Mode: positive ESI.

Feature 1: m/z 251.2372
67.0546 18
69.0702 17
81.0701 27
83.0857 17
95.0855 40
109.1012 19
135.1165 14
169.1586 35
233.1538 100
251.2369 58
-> C17H31O+; most likely C17H30O as [M+H]+. No structure assigned. Likely class: Organooxygen compounds. Retention time: 6.9 min.
Peak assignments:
- 67.0546 C5H7+ loss of C12H24O
- 69.0702 C5H9+ loss of C12H22O
- 81.0701 C6H9+ loss of C11H22O
- 83.0857 C6H11+ loss of C11H20O
- 95.0855 C7H11+ loss of C10H20O
- 109.1012 C8H13+ loss of C9H18O
- 135.1165 C10H15+ loss of C7H16O
- 169.1586 C11H21O+ loss of C6H10
- 251.2369 precursor
Possible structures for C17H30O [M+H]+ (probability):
- CCCCCCCCC(=O)C=CC1CCCCC1 (in silico), p=0.11
- something else, p=0.89

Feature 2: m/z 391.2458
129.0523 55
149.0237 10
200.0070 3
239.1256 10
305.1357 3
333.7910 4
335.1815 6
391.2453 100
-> Ion formula probably C21H36NaO5+. Retention time: 6.1 min.
Peak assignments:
- 129.0523 C4H10NaO3+
- 149.0237 C8H5O3+
- 239.1256 C11H20NaO4+ loss of C10H16O
- 305.1357 C15H22NaO5+ loss of C6H14
- 391.2453 precursor
Possible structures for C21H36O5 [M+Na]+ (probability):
- CCCCCCCCCc1ccc(OCCOCCOCCO)c(O)c1 (in silico), p=0.07
- CCCCCCCc1ccc(OCCOCCOCCOCCO)cc1 (in silico), p=0.06
- something else, p=0.87

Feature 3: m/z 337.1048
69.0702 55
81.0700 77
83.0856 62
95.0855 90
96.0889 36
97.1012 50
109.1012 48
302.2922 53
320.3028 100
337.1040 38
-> C18H18NaO5+; most likely C18H18O5 as [M+Na]+. No structure assigned. This scan alone may not settle the call. Retention time: 7.2 min.
Peak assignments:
- 69.0702 C5H9+
- 81.0700 C6H9+
- 83.0856 C6H11+
- 95.0855 C7H11+
- 97.1012 C7H13+
- 109.1012 C8H13+
- 337.1040 precursor

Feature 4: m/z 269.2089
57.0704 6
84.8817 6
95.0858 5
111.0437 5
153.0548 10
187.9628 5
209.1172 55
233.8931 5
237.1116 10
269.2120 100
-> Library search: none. No confident formula. Small ions: 111.0437 C6H7O2+, 57.0704 C4H9+. Retention time: 6.0 min.

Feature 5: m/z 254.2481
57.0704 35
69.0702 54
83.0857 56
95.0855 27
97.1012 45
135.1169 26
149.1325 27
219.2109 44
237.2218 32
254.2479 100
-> C16H32NO+; most likely C16H31NO as [M+H]+. No structure assigned. Retention time: 7.1 min.
Peak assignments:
- 57.0704 C4H9+ loss of C12H23NO
- 69.0702 C5H9+ loss of C11H23NO
- 83.0857 C6H11+ loss of C10H21NO
- 95.0855 C7H11+ loss of C9H21NO
- 97.1012 C7H13+ loss of C9H19NO
- 135.1169 C10H15+ loss of C6H17NO
- 219.2109 C16H27+ loss of H2O + NH3
- 237.2218 C16H29O+ loss of NH3
- 254.2479 precursor

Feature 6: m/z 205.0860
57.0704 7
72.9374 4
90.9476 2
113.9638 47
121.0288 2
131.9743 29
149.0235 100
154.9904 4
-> [M+H-H2O]+ of C12H14O4, probably Monobutyl phthalate, CCCCOC(=O)c1ccccc1C(=O)O. Likely class: Benzene and substituted derivatives. Retention time: 6.8 min.
Peak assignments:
- 57.0704 C4H9+ (piece *CCCC)
- 149.0235 C8H5O3+ (piece *C(=O)c1ccccc1C(=O)O)
Possible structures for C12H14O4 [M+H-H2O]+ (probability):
- Monobutyl phthalate, CCCCOC(=O)c1ccccc1C(=O)O, p=0.74
- something else, p=0.26

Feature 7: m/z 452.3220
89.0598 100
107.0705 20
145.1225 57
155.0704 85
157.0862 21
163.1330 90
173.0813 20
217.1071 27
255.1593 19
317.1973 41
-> [M+NH4]+ of C22H42O8, probably Bis[2-(2-butoxyethoxy)ethyl] hexandioate, CCCCOCCOCCOC(=O)CCCCC(=O)OCCOCCOCCCC. Retention time: 6.5 min.
Peak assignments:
- 89.0598 C4H9O2+
- 107.0705 C4H11O3+
- 145.1225 C8H17O2+ (piece *CCOCCOCCCC)
- 155.0704 C8H11O3+
- 157.0862 C8H13O3+
- 163.1330 C8H19O3+ (piece *OCCOCCOCCCC)
- 173.0813 C8H13O4+
- 217.1071 C10H17O5+
Possible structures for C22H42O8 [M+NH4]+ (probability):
- Bis[2-(2-butoxyethoxy)ethyl] hexandioate, CCCCOCCOCCOC(=O)CCCCC(=O)OCCOCCOCCCC, p=0.71
- bis[2-(2-butoxyethoxy)ethyl] 2-propylpropanedioate, CCCCOCCOCCOC(=O)C(CCC)C(=O)OCCOCCOCCCC, p=0.03
- something else, p=0.26

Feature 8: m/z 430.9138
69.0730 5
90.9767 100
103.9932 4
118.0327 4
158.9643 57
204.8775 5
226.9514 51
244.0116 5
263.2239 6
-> Probably not a sample metabolite as such: salt cluster ion, C6H6O12Na7+. Retention time: 7.5 min.

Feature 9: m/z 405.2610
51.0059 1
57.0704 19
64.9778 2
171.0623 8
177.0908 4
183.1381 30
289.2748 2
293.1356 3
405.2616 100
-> Ion formula probably C22H38NaO5+. This scan alone may not settle the call. Retention time: 6.5 min.
Peak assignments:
- 57.0704 C4H9+
- 171.0623 C6H12NaO4+
- 177.0908 C11H13O2+
- 183.1381 C11H19O2+
- 293.1356 C14H22NaO5+ loss of C8H16
- 405.2616 precursor
Possible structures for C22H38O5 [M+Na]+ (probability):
- misoprostol, CCCCC(C)(O)CC=CC1C(O)CC(=O)C1CCCCCCC(=O)OC, p=0.16
- 15(R)-15-methyl Prostaglandin F2-alpha methyl ester, CCCCCC(C)(O)C=CC1C(O)CC(O)C1CC=CCCCC(=O)OC, p=0.03
- something else, p=0.81

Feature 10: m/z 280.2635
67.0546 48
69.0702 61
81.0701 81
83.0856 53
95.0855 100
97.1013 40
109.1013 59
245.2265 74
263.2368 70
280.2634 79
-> Tentatively the lipid FA 18:2 amide (C18H33NO, [M+H]+). Retention time: 6.5 min.
Peak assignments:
- 67.0546 C5H7+
- 69.0702 C5H9+
- 81.0701 C6H9+ loss of C12H25NO
- 83.0856 C6H11+ loss of C12H23NO
- 95.0855 C7H11+ loss of C11H23NO
- 97.1013 C7H13+ loss of C11H21NO
- 109.1013 C8H13+ loss of C10H21NO
- 245.2265 C18H29+ loss of H2O + NH3
- 263.2368 C18H31O+ loss of NH3
- 280.2634 precursor

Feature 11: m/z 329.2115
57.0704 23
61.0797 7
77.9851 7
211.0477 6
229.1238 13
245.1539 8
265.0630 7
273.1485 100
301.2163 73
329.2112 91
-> C21H29O3+; most likely C21H28O3 as [M+H]+. No structure assigned. Retention time: 6.9 min.
Peak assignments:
- 57.0704 C4H9+
- 245.1539 C16H21O2+ loss of C5H8O
- 273.1485 C17H21O3+ loss of C4H8
- 301.2163 C20H29O2+ loss of CO
- 329.2112 precursor

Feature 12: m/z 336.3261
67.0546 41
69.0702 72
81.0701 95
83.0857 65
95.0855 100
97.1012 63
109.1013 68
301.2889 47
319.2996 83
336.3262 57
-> Tentatively the lipid FA 22:2 amide (C22H41NO, [M+H]+). Retention time: 7.2 min.
Peak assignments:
- 67.0546 C5H7+
- 69.0702 C5H9+
- 81.0701 C6H9+
- 83.0857 C6H11+
- 95.0855 C7H11+
- 97.1012 C7H13+
- 109.1013 C8H13+
- 301.2889 C22H37+ loss of H2O + NH3
- 319.2996 C22H39O+ loss of NH3
- 336.3262 precursor

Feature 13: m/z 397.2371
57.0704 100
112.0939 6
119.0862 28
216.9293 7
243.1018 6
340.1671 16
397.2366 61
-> C25H33O4+; most likely C25H32O4 as [M+H]+. No structure assigned. Retention time: 6.8 min.
Peak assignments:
- 57.0704 C4H9+
- 119.0862 C9H11+
- 243.1018 C15H15O3+ loss of C10H18O
- 340.1671 C21H24O4+•
- 397.2366 precursor

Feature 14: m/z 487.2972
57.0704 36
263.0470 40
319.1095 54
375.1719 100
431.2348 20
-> Tentatively CC(C)(C)c1cc2c(c(C(C)(C)C)c1)OP(=O)(O)Oc1c(cc(C(C)(C)C)cc1C(C)(C)C)C2 (C29H43O4P, [M+H]+). Retention time: 7.3 min.
Peak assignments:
- 57.0704 C4H9+
- 263.0470 C13H12O4P+
- 319.1095 C17H20O4P+ loss of C12H24
- 375.1719 C21H28O4P+ loss of C8H16
- 431.2348 C25H36O4P+ loss of C4H8
Possible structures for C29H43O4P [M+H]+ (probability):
- CC(C)(C)c1cc2c(c(C(C)(C)C)c1)OP(=O)(O)Oc1c(cc(C(C)(C)C)cc1C(C)(C)C)C2, p=0.53
- CC(C)(C)c1ccc2c(C(C)(C)C)c1Cc1c(C(C)(C)C)ccc(c1C(C)(C)C)OP(=O)(O)O2, p=0.04
- COP1(=O)Oc2c(cc(C(C)(C)C)cc2C(C)(C)C)-c2cc(C(C)(C)C)cc(C(C)(C)C)c2O1, p=0.04
- CC(C)(C)c1cc2c(c(C(C)(C)C)c1)Cc1c(cc(C(C)(C)C)cc1C(C)(C)C)OP(=O)(O)O2, p=0.04
- something else, p=0.35

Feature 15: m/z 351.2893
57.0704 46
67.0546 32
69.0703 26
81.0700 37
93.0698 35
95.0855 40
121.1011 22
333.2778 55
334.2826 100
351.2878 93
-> Composition C22H39O3+; not identified further. Retention time: 6.3 min.
Peak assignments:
- 57.0704 C4H9+
- 67.0546 C5H7+
- 69.0703 C5H9+
- 81.0700 C6H9+
- 93.0698 C7H9+
- 95.0855 C7H11+
- 121.1011 C9H13+
- 333.2778 C22H37O2+ loss of H2O
- 351.2878 precursor

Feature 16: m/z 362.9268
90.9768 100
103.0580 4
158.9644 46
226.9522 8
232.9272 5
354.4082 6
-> Probably not a sample metabolite as such: salt cluster ion, C5H5O10Na6+. Retention time: 7.7 min.

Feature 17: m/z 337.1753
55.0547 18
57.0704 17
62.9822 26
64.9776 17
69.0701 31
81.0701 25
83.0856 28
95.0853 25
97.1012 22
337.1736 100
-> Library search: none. No confident formula. Small ions: 97.1012 C7H13+, 95.0853 C7H11+, 83.0856 C6H11+, 81.0701 C6H9+, 69.0701 C5H9+, 57.0704 C4H9+, 55.0547 C4H7+. Retention time: 6.5 min.

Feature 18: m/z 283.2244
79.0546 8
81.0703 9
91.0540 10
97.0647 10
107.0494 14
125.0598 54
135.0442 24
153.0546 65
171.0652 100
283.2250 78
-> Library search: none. No confident formula. Small ions: 81.0703 C6H9+, 79.0546 C6H7+. Retention time: 6.8 min.

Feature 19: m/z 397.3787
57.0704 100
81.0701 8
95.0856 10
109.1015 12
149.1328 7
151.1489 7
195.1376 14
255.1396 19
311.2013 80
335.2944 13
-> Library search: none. No confident formula. Small ions: 149.1328 C11H17+, 109.1015 C8H13+, 95.0856 C7H11+, 81.0701 C6H9+, 57.0704 C4H9+. Retention time: 7.6 min.

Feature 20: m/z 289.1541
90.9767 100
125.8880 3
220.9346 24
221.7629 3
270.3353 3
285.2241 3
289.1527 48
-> Ion formula probably C12H27NaO4P+. This scan alone may not settle the call. Much of the strong signal is not assigned to this ion. Retention time: 6.2 min.

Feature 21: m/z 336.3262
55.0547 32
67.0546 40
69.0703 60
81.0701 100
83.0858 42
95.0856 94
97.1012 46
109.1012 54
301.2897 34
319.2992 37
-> Tentatively the lipid FA 22:2 amide (C22H41NO, [M+H]+). Retention time: 7.7 min.
Peak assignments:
- 55.0547 C4H7+
- 67.0546 C5H7+
- 69.0703 C5H9+
- 81.0701 C6H9+
- 83.0858 C6H11+
- 95.0856 C7H11+
- 97.1012 C7H13+
- 109.1012 C8H13+
- 301.2897 C22H37+ loss of H2O + NH3
- 319.2992 C22H39O+ loss of NH3

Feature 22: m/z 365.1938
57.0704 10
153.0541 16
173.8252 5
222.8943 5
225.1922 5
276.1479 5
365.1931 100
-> Ion formula probably C18H30NaO6+. This scan alone may not settle the call. Retention time: 6.7 min.
Peak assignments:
- 57.0704 C4H9+
- 153.0541 C8H9O3+
- 365.1931 precursor
Possible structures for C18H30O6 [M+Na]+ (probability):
- 7,8,15,16,23,24-hexaoxatrispiro[5.2.59.2.517.26]tetracosane, C1CCC2(CC1)OOC1(CCCCC1)OOC1(CCCCC1)OO2, p=0.17
- dibutyl 1,4-dioxaspiro[4.5]decane-2,3-dicarboxylate, CCCCOC(=O)C1OC2(CCCCC2)OC1C(=O)OCCCC, p=0.03
- something else, p=0.80

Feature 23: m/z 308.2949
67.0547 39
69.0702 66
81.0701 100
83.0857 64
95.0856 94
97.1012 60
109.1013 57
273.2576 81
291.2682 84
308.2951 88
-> C20H38NO+; most likely C20H37NO as [M+H]+. No structure assigned. Retention time: 6.6 min.
Peak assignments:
- 67.0547 C5H7+
- 69.0702 C5H9+
- 81.0701 C6H9+
- 83.0857 C6H11+
- 95.0856 C7H11+
- 97.1012 C7H13+
- 109.1013 C8H13+ loss of C12H25NO
- 273.2576 C20H33+ loss of H2O + NH3
- 291.2682 C20H35O+ loss of NH3
- 308.2951 precursor

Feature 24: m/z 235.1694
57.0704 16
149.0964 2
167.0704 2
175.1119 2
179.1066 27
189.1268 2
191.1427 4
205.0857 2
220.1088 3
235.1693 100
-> [M+H]+ of C15H22O2, probably 3,5-Ditert-butyl-4-hydroxybenzaldehyde, CC(C)(C)c1cc(C=O)cc(C(C)(C)C)c1O. Retention time: 6.3 min.
Peak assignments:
- 57.0704 C4H9+ (piece *C(C)(C)C)
- 149.0964 C10H13O+ loss of C5H10O
- 175.1119 C12H15O+ loss of C3H8O
- 179.1066 C11H15O2+ (piece *c1cc(C=O)cc(C(C)(C)C)c1O)
- 189.1268 C13H17O+ loss of C2H6O
- 191.1427 C13H19O+ loss of C2H4O
- 235.1693 precursor
Possible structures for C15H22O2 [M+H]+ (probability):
- 3,5-Ditert-butyl-4-hydroxybenzaldehyde, CC(C)(C)c1cc(C=O)cc(C(C)(C)C)c1O, p=0.81
- 3,5-Di-tert-butylsalicylaldehyde, CC(C)(C)c1cc(C=O)c(O)c(C(C)(C)C)c1, p=0.06
- something else, p=0.13

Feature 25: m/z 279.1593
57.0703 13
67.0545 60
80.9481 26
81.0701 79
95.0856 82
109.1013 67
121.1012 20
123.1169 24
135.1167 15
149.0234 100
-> [M+H]+ of C16H22O4; a weak lead is Dibutyl phthalate, CCCCOC(=O)c1ccccc1C(=O)OCCCC or something close to it. Retention time: 6.8 min.
Peak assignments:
- 57.0703 C4H9+
- 67.0545 C5H7+
- 81.0701 C6H9+ loss of C10H14O4
- 95.0856 C7H11+ loss of C9H12O4
- 109.1013 C8H13+ loss of C8H10O4
- 121.1012 C9H13+ loss of C7H10O4
- 123.1169 C9H15+ loss of C7H8O4
- 135.1167 C10H15+ loss of C6H8O4
- 149.0234 C8H5O3+ loss of C8H18O
Possible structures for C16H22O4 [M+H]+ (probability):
- Dibutyl phthalate, CCCCOC(=O)c1ccccc1C(=O)OCCCC, p=0.64
- Diisobutyl phthalate, CC(C)COC(=O)c1ccccc1C(=O)OCC(C)C, p=0.06
- something else, p=0.30

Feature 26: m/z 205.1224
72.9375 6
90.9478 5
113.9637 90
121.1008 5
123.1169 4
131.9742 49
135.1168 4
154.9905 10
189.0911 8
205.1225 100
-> Likely inorganic or metal-containing ion. Retention time: 6.4 min.

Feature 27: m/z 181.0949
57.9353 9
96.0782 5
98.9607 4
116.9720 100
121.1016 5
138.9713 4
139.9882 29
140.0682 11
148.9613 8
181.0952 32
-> Ion formula probably C7H14N2NaO2+. Much of the strong signal is not assigned to this ion. Retention time: 7.7 min.

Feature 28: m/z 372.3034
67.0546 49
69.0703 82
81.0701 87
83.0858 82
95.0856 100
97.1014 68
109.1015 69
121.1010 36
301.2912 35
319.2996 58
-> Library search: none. No confident formula. Small ions: 121.1010 C9H13+, 109.1015 C8H13+, 97.1014 C7H13+, 95.0856 C7H11+, 83.0858 C6H11+, 81.0701 C6H9+, 69.0703 C5H9+, 67.0546 C5H7+. Retention time: 7.8 min.

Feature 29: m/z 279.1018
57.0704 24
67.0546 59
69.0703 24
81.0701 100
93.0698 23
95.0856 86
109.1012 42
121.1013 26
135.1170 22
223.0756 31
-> Ion formula probably C18H15O3+. Retention time: 6.3 min.

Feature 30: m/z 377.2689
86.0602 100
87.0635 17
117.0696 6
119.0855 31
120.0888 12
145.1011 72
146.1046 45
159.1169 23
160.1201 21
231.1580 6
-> Composition C23H37O4+; not identified further. This scan alone may not settle the call. Retention time: 7.4 min.

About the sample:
Source given for the study: environmental samples
Mass spectrometer: Q Exactive
Study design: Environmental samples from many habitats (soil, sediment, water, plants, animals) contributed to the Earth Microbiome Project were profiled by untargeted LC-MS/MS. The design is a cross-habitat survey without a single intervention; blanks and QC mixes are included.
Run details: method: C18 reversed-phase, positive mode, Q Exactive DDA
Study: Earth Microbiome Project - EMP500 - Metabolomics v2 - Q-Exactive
